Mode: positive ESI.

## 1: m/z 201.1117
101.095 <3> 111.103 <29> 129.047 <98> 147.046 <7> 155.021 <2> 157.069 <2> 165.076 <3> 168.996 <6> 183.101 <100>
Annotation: Best ion formula, uncertain: C10H17O4+. This scan alone may not settle the call. Observed at 6.6 min.

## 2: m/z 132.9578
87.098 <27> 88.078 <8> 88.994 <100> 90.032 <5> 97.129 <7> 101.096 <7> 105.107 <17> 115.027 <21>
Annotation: Likely inorganic or metal-containing ion. This scan alone may not settle the call. Estimated probability 0.66. Observed at 6.6 min.

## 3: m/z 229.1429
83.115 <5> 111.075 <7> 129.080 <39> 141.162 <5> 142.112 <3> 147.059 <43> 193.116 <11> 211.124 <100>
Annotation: Best ion formula, uncertain: C12H21O4+. This scan alone may not settle the call. Some main peaks are unassigned, so the spectrum may be mixed. Observed at 6.6 min.

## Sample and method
Sample origin: Homo sapiens
MS platform: LTQ Orbitrap Velos (Thermo Scientific)
Material: maternal plasma
Data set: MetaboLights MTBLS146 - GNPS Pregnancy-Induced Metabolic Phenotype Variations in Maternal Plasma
Keywords: Homo sapiens
Repository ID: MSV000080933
